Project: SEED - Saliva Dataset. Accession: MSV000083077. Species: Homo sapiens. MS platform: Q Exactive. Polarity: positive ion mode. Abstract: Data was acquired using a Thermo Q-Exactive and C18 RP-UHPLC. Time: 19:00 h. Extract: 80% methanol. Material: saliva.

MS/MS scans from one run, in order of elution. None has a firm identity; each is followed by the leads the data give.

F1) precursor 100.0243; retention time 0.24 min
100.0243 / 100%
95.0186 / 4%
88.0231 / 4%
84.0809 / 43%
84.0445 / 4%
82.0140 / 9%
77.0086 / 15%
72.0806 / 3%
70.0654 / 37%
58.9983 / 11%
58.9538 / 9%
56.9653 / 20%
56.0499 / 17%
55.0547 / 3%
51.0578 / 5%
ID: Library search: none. No confident formula. Neutral losses: H2O to 82.0140.

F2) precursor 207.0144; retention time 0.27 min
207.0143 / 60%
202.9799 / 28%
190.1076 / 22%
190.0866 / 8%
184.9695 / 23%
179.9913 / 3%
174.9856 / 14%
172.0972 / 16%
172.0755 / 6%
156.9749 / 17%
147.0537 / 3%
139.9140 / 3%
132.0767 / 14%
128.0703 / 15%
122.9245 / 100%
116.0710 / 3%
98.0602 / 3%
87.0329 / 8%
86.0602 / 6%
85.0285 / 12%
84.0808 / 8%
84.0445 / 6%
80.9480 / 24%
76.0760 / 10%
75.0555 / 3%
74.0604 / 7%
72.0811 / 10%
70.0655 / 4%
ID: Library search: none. No confident formula.

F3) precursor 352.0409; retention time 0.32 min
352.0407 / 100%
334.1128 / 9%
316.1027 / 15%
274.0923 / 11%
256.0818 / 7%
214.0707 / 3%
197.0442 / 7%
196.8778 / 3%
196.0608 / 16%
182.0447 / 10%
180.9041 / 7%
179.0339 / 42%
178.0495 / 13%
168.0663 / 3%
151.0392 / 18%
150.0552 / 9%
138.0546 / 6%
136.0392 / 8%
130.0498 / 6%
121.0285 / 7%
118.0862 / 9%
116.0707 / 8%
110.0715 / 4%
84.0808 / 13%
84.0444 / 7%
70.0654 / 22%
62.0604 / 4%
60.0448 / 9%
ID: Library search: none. Formula candidates: C13H10N3O9+ (score 0.17, explains 73%). Fragments with one fitting formula: 130.0498 C5H8NO3+, 118.0862 C5H12NO2+, 116.0707 C5H10NO2+, 84.0808 C5H10N+, 84.0444 C4H6NO+, 70.0654 C4H8N+, 62.0604 C2H8NO+, 60.0448 C2H6NO+. Possible markers: 84.0808 (lysine or pipecolate immonium), 84.0444 (glutamate or glutamine fragment), 70.0654 (proline immonium).

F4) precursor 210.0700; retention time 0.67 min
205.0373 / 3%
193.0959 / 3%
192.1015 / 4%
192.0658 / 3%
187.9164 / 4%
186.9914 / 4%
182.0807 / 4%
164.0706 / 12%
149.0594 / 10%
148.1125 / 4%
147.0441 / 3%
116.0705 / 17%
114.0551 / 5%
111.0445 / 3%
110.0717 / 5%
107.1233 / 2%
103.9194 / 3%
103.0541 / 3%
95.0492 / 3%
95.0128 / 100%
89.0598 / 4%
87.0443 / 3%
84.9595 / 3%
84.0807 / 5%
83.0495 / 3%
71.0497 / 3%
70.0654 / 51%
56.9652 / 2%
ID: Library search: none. No confident formula. Fragments with one fitting formula: 70.0654 C4H8N+. Possible markers: 70.0654 (proline immonium).

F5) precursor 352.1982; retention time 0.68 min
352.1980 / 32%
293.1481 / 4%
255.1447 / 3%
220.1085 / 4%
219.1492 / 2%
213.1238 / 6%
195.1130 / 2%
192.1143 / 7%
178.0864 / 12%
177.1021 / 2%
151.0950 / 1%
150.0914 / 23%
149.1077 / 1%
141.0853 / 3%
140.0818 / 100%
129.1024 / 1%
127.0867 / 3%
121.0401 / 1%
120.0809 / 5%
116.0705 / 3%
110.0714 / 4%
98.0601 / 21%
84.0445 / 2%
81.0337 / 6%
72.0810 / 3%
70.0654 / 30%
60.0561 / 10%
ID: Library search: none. Formula candidates: C16H26N5O4+ (score 0.32, explains 97%). Fragments with one fitting formula: 150.0914 C9H12NO+, 140.0818 C6H10N3O+, 98.0601 C5H8NO+, 81.0337 C5H5O+, 70.0654 C4H8N+. Possible markers: 70.0654 (proline immonium).

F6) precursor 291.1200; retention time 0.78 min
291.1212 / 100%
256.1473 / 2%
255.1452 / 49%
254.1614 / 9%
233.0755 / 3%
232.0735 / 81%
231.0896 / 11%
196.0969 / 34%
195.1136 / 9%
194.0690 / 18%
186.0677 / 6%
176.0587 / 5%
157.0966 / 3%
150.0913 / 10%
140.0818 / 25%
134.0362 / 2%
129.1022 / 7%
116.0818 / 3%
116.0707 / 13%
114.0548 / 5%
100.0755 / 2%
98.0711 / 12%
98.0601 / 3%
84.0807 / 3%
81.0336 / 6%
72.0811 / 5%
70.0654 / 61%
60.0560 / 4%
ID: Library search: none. No confident formula. Fragments with one fitting formula: 150.0913 C9H12NO+, 140.0818 C6H10N3O+, 129.1022 C6H13N2O+, 116.0707 C5H10NO2+, 114.0548 C5H8NO2+, 98.0711 C4H8N3+, 81.0336 C5H5O+, 72.0811 C4H10N+, 70.0654 C4H8N+. Possible markers: 70.0654 (proline immonium).

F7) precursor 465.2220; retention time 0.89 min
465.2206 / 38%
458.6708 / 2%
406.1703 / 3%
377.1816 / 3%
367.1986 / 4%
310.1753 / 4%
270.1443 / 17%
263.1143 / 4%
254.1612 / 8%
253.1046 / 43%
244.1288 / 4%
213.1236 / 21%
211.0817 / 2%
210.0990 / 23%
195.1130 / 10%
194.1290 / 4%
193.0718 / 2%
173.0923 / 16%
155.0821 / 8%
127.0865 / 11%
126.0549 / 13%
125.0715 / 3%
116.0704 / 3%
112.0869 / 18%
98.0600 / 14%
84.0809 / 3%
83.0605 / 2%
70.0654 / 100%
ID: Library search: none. Formula candidates: C17H34N6O7P+ (score 0.10, explains 100%). Fragments with one fitting formula: 173.0923 C7H13N2O3+, 127.0865 C6H11N2O+, 126.0549 C6H8NO2+, 112.0869 C5H10N3+, 98.0600 C5H8NO+, 70.0654 C4H8N+. Possible markers: 70.0654 (proline immonium).

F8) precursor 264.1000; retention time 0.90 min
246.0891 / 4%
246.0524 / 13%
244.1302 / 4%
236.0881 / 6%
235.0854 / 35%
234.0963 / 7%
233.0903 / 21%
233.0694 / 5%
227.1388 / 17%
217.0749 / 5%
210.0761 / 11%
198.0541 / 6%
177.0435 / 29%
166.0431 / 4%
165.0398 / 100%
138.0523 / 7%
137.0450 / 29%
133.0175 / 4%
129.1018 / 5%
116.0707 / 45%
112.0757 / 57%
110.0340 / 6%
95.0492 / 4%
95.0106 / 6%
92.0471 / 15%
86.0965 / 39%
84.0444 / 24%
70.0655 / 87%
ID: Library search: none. No confident formula. Fragments with one fitting formula: 116.0707 C5H10NO2+, 112.0757 C6H10NO+, 86.0965 C5H12N+, 84.0444 C4H6NO+, 70.0655 C4H8N+. Possible markers: 86.0965 (leucine or isoleucine immonium), 84.0444 (glutamate or glutamine fragment), 70.0655 (proline immonium).

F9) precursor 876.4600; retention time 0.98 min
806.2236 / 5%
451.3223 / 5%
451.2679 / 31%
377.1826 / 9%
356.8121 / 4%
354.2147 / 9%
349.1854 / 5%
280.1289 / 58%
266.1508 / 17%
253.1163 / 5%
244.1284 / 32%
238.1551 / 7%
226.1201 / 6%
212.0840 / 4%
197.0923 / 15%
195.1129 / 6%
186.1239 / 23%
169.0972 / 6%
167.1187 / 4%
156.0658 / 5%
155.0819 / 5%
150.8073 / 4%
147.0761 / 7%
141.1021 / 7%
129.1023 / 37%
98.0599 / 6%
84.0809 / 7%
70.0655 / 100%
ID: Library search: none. No confident formula. Fragments with one fitting formula: 169.0972 C8H13N2O2+, 156.0658 C7H10NO3+, 147.0761 C5H11N2O3+, 129.1023 C6H13N2O+, 84.0809 C5H10N+, 70.0655 C4H8N+. Possible markers: 70.0655 (proline immonium).

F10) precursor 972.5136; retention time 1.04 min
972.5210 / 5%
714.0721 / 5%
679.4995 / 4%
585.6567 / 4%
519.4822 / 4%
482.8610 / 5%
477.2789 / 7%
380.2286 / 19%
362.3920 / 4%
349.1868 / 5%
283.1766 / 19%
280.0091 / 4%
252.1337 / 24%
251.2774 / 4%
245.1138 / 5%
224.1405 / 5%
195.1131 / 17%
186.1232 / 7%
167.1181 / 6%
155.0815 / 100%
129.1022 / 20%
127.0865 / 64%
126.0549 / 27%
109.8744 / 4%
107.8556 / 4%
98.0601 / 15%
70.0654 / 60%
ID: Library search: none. No confident formula. Fragments with one fitting formula: 167.1181 C9H15N2O+, 155.0815 C7H11N2O2+, 129.1022 C6H13N2O+, 127.0865 C6H11N2O+, 126.0549 C6H8NO2+, 98.0601 C5H8NO+, 70.0654 C4H8N+. Possible markers: 70.0654 (proline immonium).

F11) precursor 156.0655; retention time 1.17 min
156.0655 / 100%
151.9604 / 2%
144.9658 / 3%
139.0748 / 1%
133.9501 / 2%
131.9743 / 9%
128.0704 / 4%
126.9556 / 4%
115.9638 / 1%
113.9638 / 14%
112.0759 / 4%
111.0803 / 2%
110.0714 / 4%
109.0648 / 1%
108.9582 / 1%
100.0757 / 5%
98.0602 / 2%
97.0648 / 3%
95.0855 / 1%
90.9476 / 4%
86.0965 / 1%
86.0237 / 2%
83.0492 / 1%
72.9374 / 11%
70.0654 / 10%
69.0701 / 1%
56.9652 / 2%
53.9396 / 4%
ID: Tentative composition C7H10NO3+.

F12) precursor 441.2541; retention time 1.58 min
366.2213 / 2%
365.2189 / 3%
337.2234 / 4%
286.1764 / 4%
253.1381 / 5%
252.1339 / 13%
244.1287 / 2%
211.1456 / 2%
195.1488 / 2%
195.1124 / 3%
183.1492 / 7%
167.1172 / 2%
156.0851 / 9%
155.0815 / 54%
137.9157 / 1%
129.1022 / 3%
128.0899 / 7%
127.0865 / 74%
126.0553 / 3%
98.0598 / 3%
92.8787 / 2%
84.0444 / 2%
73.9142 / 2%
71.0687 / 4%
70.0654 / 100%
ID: Ion C20H34N5O6+, likely [M+H]+ of C20H33N5O6; structure open. The selected precursor is its M+1 isotope peak. Confidence 0.88.

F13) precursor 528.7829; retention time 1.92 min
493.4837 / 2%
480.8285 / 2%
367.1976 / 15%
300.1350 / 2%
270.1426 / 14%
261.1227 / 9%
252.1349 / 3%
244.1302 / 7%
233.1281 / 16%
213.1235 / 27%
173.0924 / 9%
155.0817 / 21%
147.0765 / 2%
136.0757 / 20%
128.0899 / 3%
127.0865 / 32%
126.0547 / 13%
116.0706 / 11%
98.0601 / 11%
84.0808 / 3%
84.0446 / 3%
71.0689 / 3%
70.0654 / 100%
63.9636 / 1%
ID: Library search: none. No confident formula. Fragments with one fitting formula: 173.0924 C7H13N2O3+, 155.0817 C7H11N2O2+, 136.0757 C8H10NO+, 127.0865 C6H11N2O+, 116.0706 C5H10NO2+, 98.0601 C5H8NO+, 70.0654 C4H8N+. Possible markers: 136.0757 (tyrosine immonium), 70.0654 (proline immonium).

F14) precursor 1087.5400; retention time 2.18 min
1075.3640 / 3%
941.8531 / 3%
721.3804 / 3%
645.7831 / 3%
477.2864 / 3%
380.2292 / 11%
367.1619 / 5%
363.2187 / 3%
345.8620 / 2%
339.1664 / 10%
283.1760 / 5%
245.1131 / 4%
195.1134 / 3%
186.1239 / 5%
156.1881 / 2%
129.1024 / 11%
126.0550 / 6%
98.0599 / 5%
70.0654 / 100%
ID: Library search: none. No confident formula. Fragments with one fitting formula: 129.1024 C6H13N2O+, 126.0550 C6H8NO2+, 98.0599 C5H8NO+, 70.0654 C4H8N+. Possible markers: 70.0654 (proline immonium).

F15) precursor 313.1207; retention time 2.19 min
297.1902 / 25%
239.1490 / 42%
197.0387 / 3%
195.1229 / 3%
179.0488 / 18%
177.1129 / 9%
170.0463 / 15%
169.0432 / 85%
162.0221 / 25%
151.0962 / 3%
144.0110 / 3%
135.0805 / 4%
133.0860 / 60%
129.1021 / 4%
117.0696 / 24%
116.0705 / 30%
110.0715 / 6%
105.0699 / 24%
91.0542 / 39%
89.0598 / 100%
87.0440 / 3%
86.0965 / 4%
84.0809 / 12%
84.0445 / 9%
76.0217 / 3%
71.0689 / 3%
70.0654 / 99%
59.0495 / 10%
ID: Tentative composition C14H21N2O4S+. A better scan would help confirm this. Confidence 0.62.
Peak assignments: 169.0432: C7H9N2OS+ | 162.0221: C5H8NO3S+ | 135.0805: C9H11O+ | 117.0696: C9H9+ | 116.0705: C5H10NO2+ | 105.0699: C8H9+ | 91.0542: C7H7+ | 86.0965: C5H12N+ | 84.0809: C5H10N+ | 84.0445: C4H6NO+ | 70.0654: C4H8N+ | 59.0495: C3H7O+

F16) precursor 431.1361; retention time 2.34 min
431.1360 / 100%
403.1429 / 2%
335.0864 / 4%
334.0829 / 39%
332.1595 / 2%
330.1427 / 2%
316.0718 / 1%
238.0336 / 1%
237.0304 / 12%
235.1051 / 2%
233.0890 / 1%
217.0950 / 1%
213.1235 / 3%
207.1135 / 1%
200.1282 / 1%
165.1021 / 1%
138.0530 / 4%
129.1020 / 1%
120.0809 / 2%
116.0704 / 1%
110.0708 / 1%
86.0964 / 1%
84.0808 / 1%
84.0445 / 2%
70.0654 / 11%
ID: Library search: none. No confident formula. Fragments with one fitting formula: 84.0445 C4H6NO+, 70.0654 C4H8N+. Possible markers: 70.0654 (proline immonium).

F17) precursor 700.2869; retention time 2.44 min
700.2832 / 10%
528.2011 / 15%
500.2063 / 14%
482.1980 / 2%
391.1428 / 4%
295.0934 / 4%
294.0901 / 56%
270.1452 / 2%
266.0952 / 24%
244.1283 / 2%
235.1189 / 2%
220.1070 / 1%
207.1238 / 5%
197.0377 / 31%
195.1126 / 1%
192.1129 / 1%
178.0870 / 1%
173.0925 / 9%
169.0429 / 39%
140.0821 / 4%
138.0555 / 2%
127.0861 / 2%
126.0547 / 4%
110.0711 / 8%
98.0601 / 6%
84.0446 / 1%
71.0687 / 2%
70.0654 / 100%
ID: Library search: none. No confident formula. Fragments with one fitting formula: 110.0711 C5H8N3+, 98.0601 C5H8NO+, 70.0654 C4H8N+. Possible markers: 70.0654 (proline immonium).

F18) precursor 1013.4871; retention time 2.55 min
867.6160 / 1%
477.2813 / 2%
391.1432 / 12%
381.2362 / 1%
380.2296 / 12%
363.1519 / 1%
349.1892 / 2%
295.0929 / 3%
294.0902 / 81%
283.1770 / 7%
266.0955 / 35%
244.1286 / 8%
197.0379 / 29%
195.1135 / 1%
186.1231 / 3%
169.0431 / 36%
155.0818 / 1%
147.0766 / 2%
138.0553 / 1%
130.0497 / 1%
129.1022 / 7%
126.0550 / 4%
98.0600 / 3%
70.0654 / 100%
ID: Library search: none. No confident formula. Fragments with one fitting formula: 129.1022 C6H13N2O+, 70.0654 C4H8N+. Possible markers: 70.0654 (proline immonium).

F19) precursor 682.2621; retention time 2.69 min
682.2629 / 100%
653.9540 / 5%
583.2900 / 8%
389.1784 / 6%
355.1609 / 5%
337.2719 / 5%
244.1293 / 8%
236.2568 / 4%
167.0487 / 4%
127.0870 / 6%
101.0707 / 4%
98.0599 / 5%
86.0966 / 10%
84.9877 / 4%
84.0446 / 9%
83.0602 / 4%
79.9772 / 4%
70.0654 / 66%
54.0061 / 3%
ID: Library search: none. No confident formula. Fragments with one fitting formula: 127.0870 C6H11N2O+, 101.0707 C4H9N2O+, 98.0599 C5H8NO+, 86.0966 C5H12N+, 84.0446 C4H6NO+, 83.0602 C4H7N2+, 70.0654 C4H8N+. Possible markers: 86.0966 (leucine or isoleucine immonium), 70.0654 (proline immonium).
